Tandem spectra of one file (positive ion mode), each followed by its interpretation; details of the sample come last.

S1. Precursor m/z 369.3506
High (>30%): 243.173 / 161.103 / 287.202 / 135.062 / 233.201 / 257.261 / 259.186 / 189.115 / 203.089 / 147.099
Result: Ion formula C27H45+; adduct and structure open. This scan alone may not settle the call. Some main peaks are unassigned, so the spectrum may be mixed. RT 30.4 min.

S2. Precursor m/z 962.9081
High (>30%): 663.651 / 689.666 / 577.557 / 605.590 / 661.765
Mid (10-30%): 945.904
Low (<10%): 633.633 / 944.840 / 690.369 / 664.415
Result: Tentative composition C61H120NO6+. RT 30.8 min.

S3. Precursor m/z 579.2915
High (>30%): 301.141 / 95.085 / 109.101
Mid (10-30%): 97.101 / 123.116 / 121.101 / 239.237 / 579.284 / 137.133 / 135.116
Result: Peaks explained: 301.141 C16H22NaO4+, 109.101 C8H13+, 97.101 C7H13+, 95.085 C7H11+. Tentative composition C32H44NaO8+. RT 30.9 min.

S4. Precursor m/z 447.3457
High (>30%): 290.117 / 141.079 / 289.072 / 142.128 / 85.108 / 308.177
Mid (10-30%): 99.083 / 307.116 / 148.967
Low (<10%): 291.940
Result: Tentative composition C28H47O4+. Some main peaks are unassigned, so the spectrum may be mixed. RT 31.1 min.

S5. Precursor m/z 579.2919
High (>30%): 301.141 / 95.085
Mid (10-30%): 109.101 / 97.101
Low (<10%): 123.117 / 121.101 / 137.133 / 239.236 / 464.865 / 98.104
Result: Fragments: 301.141 C16H22NaO4+, 109.101 C8H13+, 95.085 C7H11+. Tentative composition C32H44NaO8+. RT 31.6 min.

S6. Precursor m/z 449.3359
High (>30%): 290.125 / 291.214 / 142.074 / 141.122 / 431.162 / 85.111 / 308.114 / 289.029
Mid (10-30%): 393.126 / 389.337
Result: Tentative composition C26H45N2O4+. This scan alone may not settle the call. Some main peaks are unassigned, so the spectrum may be mixed. RT 31.9 min.

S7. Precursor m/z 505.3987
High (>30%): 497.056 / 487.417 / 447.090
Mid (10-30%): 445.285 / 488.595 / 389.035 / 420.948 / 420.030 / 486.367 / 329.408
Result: Tentative composition C30H53N2O4+. This scan alone may not settle the call. Some main peaks are unassigned, so the spectrum may be mixed. RT 31.9 min.

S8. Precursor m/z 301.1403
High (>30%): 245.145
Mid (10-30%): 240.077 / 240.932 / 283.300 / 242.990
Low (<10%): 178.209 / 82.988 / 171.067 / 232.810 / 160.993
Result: Tentative composition C16H22NaO4+. This scan alone may not settle the call. RT 32.0 min.

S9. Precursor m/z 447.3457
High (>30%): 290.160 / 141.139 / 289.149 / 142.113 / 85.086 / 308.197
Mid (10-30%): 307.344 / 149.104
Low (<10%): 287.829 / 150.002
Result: Tentative composition C28H47O4+. This scan alone may not settle the call. Some main peaks are unassigned, so the spectrum may be mixed. RT 32.1 min.

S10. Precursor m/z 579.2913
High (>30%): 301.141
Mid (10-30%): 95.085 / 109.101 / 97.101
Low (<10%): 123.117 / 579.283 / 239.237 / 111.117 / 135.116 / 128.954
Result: Fragment formulas: 301.141 C16H22NaO4+, 95.085 C7H11+. Tentative composition C32H44NaO8+. RT 32.2 min.

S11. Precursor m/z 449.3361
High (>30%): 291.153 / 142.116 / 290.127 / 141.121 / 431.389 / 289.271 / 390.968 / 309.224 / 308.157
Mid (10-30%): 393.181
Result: Tentative composition C26H45N2O4+. This scan alone may not settle the call. Some main peaks are unassigned, so the spectrum may be mixed. RT 32.5 min.

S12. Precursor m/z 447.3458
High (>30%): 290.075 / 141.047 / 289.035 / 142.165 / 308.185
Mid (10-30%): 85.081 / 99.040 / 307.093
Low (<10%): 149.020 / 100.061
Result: Tentative composition C28H47O4+. This scan alone may not settle the call. Some main peaks are unassigned, so the spectrum may be mixed. RT 32.5 min.

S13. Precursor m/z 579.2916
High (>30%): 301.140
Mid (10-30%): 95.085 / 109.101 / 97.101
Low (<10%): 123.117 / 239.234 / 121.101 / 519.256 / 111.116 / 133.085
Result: Assigned ions: 301.140 C16H22NaO4+, 109.101 C8H13+, 97.101 C7H13+, 95.085 C7H11+. Tentative composition C32H44NaO8+. RT 32.6 min.

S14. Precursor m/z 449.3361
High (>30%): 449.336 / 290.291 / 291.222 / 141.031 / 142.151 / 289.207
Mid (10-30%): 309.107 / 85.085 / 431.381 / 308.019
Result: Tentative composition C26H45N2O4+. This scan alone may not settle the call. RT 32.9 min.

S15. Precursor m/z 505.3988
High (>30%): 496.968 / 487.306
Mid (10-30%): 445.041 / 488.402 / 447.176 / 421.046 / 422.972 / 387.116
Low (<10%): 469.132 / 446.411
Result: Tentative composition C30H53N2O4+. This scan alone may not settle the call. Some main peaks are unassigned, so the spectrum may be mixed. RT 33.0 min.

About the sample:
Organism: Homo sapiens
Study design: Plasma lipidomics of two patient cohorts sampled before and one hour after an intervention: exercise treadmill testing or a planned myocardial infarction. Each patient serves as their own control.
Material: plasma
Extract: modified Folch chloroform/methanol
Method: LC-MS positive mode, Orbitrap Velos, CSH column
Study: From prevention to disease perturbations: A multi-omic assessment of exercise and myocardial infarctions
